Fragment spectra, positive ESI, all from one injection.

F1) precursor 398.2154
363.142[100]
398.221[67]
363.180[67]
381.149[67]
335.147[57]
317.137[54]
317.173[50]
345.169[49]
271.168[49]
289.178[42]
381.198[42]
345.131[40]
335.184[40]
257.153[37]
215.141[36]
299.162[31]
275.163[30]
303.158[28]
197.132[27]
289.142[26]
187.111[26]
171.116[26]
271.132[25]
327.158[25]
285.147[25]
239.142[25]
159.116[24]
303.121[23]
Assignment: Losses from the precursor: H2O + NH3 to 363.180. Low-mass fragments fit 171.116 C13H15+, 159.116 C12H15+. No confident formula. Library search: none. Retention 5.5 min.

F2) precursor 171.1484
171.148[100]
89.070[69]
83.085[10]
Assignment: Likely formula C9H18N2O ([M+H]+, ion C9H19N2O+). (p = 0.93). Retention 5.5 min.
Assigned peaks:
- 83.085 C6H11+ (C3H8N2O lost)
- 89.070 C3H9N2O+ (C6H10 lost)
- 171.148 C9H19N2O+ (precursor)
Ranked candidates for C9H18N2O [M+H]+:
- 2-amino-N-cyclohexylpropanamide, CC(N)C(=O)NC1CCCCC1: 0.08
- 2-(methylamino)-N-(1-methylcyclopentyl)acetamide, CNCC(=O)NC1(C)CCCC1: 0.04
- 1-Cyclohexyl-3-ethylurea, CCNC(=O)NC1CCCCC1: 0.04
- other: 0.84

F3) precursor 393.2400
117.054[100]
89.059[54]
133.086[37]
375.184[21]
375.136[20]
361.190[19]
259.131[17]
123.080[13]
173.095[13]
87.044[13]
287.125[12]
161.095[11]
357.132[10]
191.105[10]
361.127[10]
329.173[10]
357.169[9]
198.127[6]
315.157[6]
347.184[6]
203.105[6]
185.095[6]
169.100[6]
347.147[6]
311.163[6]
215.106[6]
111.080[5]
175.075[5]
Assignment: Low-mass fragments fit 169.100 C13H13+, 133.086 C6H13O3+, 123.080 C8H11O+, 117.054 C5H9O3+, 111.080 C7H11O+, 89.059 C4H9O2+, 87.044 C4H7O2+. Often a marker: 133.086 (polyethylene glycol unit), 89.059 (polyethylene glycol unit); isomers are possible. No confident formula. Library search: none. Retention 5.6 min.

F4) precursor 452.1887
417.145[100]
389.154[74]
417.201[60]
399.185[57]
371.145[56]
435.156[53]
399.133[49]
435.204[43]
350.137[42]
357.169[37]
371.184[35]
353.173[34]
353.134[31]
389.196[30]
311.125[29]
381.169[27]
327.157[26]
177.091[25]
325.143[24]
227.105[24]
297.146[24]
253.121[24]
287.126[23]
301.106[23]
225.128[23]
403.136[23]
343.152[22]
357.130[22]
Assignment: The ion is C22H30NO9+. A better scan would help confirm this. Retention 5.6 min.

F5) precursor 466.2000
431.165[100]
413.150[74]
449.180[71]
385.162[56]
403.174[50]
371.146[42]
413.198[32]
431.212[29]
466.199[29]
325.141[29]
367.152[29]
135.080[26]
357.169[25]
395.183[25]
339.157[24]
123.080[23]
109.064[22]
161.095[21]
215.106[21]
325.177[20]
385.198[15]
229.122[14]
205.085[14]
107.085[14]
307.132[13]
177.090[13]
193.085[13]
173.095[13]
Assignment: Likely calcium adduct ion: CaC18H38N2O7S+. (p = 0.58). Retention 5.7 min.

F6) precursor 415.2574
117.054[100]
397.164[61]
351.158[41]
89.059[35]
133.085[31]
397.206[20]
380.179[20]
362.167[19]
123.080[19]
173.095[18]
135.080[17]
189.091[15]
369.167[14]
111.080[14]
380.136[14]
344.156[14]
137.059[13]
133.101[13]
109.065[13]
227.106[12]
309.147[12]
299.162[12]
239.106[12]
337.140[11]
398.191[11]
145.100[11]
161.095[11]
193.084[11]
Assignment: Low-mass fragments fit 145.100 C11H13+, 135.080 C9H11O+, 133.101 C10H13+, 133.085 C6H13O3+, 123.080 C8H11O+, 117.054 C5H9O3+, 111.080 C7H11O+, 109.065 C7H9O+, 89.059 C4H9O2+. Often a marker: 133.085 (polyethylene glycol unit), 89.059 (polyethylene glycol unit); isomers are possible. No confident formula. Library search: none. Retention 5.7 min.

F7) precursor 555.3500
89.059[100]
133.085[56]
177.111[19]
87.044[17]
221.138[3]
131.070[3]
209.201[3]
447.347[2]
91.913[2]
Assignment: Tentative formulas, best first: C30H51O9+ (82% of fragment height). If C30H51O9+: main product ions: 177.111 C8H17O4+, 133.085 C6H13O3+, 89.059 C4H9O2+, 87.044 C4H7O2+. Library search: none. Retention 5.7 min.

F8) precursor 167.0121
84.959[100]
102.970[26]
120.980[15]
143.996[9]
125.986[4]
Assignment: Reads as inorganic or metal-containing ion. (p = 0.80). Retention 5.7 min.

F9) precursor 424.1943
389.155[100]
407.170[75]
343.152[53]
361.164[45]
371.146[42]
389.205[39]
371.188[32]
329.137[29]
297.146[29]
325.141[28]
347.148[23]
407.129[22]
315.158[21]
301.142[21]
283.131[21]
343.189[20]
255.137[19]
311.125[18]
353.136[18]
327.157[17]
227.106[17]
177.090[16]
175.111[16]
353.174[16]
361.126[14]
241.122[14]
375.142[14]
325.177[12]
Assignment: Likely formula C21H26O8 ([M+NH4]+, ion C21H30NO8+). (p = 0.93). Retention 5.7 min.
Assigned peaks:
- 175.111 C12H15O+
- 177.090 C11H13O2+
- 227.106 C15H15O2+
- 241.122 C16H17O2+
- 255.137 C17H19O2+
- 283.131 C18H19O3+
- 297.146 C19H21O3+
- 301.142 C18H21O4+
- 311.125 C19H19O4+
- 315.158 C19H23O4+
- 325.141 C20H21O4+ (CH9NO4 lost)
- 327.157 C20H23O4+ (CH7NO4 lost)
- 329.137 C19H21O5+ (C2H9NO3 lost)
- 343.152 C20H23O5+ (CH7NO3 lost)
- 347.148 C19H23O6+ (C2H7NO2 lost)
- 353.136 C21H21O5+ (H9NO3 lost)
- 361.126 C19H21O7+ (C2H9NO lost)
- 361.164 C20H25O6+ (CH5NO2 lost)
- 371.146 C21H23O6+ (2 H2O + NH3 lost)
- 375.142 C20H23O7+ (CH7NO lost)

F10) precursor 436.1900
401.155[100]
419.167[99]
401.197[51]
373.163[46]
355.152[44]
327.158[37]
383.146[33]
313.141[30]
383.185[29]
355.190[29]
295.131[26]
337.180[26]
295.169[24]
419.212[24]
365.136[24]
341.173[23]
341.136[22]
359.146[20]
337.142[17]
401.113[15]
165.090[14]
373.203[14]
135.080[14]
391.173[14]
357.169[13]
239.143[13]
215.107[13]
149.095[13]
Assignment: Low-mass fragments fit 149.095 C10H13O+, 135.080 C9H11O+. No confident formula. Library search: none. Retention 5.8 min.

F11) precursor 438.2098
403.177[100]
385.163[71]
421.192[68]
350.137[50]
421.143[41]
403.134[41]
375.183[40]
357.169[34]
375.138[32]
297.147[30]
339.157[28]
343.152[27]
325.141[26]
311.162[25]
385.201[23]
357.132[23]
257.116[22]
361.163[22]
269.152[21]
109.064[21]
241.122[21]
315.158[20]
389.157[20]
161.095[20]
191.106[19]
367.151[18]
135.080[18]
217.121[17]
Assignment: The ion is C22H32NO8+. (p = 0.99). Retention 5.8 min.
Assigned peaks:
- 109.064 C7H9O+
- 135.080 C9H11O+
- 161.095 C11H13O+
- 191.106 C12H15O2+
- 217.121 C14H17O2+
- 241.122 C16H17O2+
- 257.116 C16H17O3+
- 269.152 C18H21O2+
- 297.147 C19H21O3+
- 311.162 C20H23O3+
- 315.158 C19H23O4+
- 325.141 C20H21O4+
- 339.157 C21H23O4+ (CH9NO4 lost)
- 343.152 C20H23O5+ (C2H9NO3 lost)
- 350.137 C21H20NO4+ (CH12O4 lost)
- 357.132 C20H21O6+ (C2H11NO2 lost)
- 357.169 C21H25O5+ (CH7NO3 lost)
- 361.163 C20H25O6+ (C2H7NO2 lost)
- 367.151 C22H23O5+ (H9NO3 lost)
- 385.163 C22H25O6+ (2 H2O + NH3 lost)
- 389.157 C21H25O7+ (CH7NO lost)

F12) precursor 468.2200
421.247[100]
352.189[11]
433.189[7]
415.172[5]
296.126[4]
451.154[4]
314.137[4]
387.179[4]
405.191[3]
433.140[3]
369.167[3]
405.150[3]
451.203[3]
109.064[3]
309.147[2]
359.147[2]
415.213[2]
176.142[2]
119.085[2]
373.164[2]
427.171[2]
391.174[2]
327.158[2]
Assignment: The ion is C23H34NO9+. A better scan would help confirm this. Much of the strong signal is not assigned to this ion. Retention 5.8 min.

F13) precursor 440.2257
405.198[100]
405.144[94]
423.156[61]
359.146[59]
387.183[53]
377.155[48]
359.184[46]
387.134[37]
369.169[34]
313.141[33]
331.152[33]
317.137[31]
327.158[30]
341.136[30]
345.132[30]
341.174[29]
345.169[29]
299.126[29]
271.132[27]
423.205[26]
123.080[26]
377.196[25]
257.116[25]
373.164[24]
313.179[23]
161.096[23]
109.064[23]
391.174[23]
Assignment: Likely formula C22H30O8 ([M+NH4]+, ion C22H34NO8+). (p = 0.91). Retention 5.9 min.
Assigned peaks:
- 109.064 C7H9O+
- 123.080 C8H11O+
- 161.096 C11H13O+
- 313.141 C19H21O4+
- 313.179 C20H25O3+
- 327.158 C20H23O4+
- 331.152 C19H23O5+
- 341.136 C20H21O5+ (C2H13NO3 lost)
- 341.174 C21H25O4+ (CH9NO4 lost)
- 345.132 C19H21O6+ (C3H13NO2 lost)
- 345.169 C20H25O5+ (C2H9NO3 lost)
- 359.146 C20H23O6+ (C2H11NO2 lost)
- 359.184 C21H27O5+ (CH7NO3 lost)
- 369.169 C22H25O5+ (H9NO3 lost)
- 373.164 C21H25O6+ (CH9NO2 lost)
- 377.196 C21H29O6+ (CH5NO2 lost)
- 391.174 C21H27O7+ (CH7NO lost)

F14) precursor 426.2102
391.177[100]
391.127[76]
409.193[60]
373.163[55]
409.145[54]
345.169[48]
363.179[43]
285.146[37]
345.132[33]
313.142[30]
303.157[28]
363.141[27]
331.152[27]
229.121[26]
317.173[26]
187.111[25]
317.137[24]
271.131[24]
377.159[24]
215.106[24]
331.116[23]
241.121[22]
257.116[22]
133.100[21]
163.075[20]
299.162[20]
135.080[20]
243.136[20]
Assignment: Likely formula C21H28O8 ([M+NH4]+, ion C21H32NO8+). (p = 0.94). Retention 5.9 min.
Assigned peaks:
- 133.100 C10H13+
- 135.080 C9H11O+
- 163.075 C10H11O2+
- 187.111 C13H15O+
- 215.106 C14H15O2+
- 229.121 C15H17O2+
- 243.136 C16H19O2+
- 299.162 C19H23O3+
- 303.157 C18H23O4+
- 313.142 C19H21O4+
- 317.137 C18H21O5+
- 317.173 C19H25O4+
- 331.116 C18H19O6+ (C3H13NO2 lost)
- 331.152 C19H23O5+ (C2H9NO3 lost)
- 345.132 C19H21O6+ (C2H11NO2 lost)
- 345.169 C20H25O5+ (CH7NO3 lost)
- 363.141 C19H23O7+ (C2H9NO lost)
- 363.179 C20H27O6+ (CH5NO2 lost)
- 373.163 C21H25O6+ (2 H2O + NH3 lost)

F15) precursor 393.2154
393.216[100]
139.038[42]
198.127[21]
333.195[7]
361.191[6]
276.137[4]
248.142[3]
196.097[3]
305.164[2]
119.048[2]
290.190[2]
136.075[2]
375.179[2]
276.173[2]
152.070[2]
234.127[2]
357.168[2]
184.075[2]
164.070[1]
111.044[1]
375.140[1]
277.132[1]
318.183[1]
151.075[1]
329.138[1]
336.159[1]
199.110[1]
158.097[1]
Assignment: Likely formula C24H28N2O3 ([M+H]+, ion C24H29N2O3+). (p = 0.84). Retention 6.0 min.
Assigned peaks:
- 119.048 C8H7O+
- 136.075 C8H10NO+
- 139.038 C7H7O3+
- 198.127 C14H16N+
- 248.142 C18H18N+
- 276.137 C19H18NO+
- 276.173 C20H22N+
- 290.190 C21H24N+
- 305.164 C20H21N2O+ (C4H8O2 lost)
- 333.195 C22H25N2O+ (C2H4O2 lost)
- 361.191 C23H25N2O2+ (CH4O lost)
- 393.216 C24H29N2O3+ (precursor)

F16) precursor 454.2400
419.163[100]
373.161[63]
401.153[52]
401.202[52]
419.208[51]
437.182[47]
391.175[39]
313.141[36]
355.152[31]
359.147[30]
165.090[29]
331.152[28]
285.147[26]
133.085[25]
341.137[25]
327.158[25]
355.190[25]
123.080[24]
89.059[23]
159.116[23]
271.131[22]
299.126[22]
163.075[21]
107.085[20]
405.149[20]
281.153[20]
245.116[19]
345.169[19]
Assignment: The ion is C23H36NO8+. Retention 6.1 min.

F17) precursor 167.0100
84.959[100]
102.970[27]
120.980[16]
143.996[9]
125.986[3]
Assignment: Likely calcium adduct ion: CaC3H8N2O2Na+. (p = 0.86). Retention 6.1 min.

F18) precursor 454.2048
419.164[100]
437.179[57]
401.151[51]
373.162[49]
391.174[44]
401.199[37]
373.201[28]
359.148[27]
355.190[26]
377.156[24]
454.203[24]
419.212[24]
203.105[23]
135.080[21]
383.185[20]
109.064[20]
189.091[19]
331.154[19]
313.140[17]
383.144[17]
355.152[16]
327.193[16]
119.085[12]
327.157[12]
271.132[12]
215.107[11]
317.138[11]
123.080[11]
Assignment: Likely formula C22H28O9 ([M+NH4]+, ion C22H32NO9+). A better scan would help confirm this. (p = 0.92). Retention 6.2 min.
Assigned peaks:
- 109.064 C7H9O+
- 119.085 C9H11+
- 123.080 C8H11O+
- 135.080 C9H11O+
- 189.091 C12H13O2+
- 203.105 C13H15O2+
- 271.132 C17H19O3+
- 317.138 C18H21O5+
- 327.157 C20H23O4+
- 327.193 C21H27O3+
- 331.154 C19H23O5+
- 355.152 C21H23O5+ (CH9NO4 lost)
- 359.148 C20H23O6+ (C2H9NO3 lost)
- 373.162 C21H25O6+ (CH7NO3 lost)
- 391.174 C21H27O7+ (CH5NO2 lost)
- 437.179 C22H29O9+ (NH3 lost)
- 454.203 C22H32NO9+ (precursor)

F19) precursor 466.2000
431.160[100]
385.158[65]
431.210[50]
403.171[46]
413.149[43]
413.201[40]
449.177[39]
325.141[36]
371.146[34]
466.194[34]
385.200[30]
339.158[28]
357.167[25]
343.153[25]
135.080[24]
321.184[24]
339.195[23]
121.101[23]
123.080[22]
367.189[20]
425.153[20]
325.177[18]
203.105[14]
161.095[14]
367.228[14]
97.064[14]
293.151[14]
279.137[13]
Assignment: Low-mass fragments fit 135.080 C9H11O+, 123.080 C8H11O+, 121.101 C9H13+, 97.064 C6H9O+. No confident formula. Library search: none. Retention 6.2 min.

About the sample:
Source given for the study: environmental samples
Instrument: Q Exactive
Preparation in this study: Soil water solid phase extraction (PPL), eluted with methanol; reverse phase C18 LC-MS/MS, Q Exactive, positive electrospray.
This injection: setting: Amazon rain-forest soil; material: soil dissolved organic matter; extract: solid phase extraction (PPL), methanol; method: C18 reverse phase, positive mode, Q Exactive
Study: Soil DOM
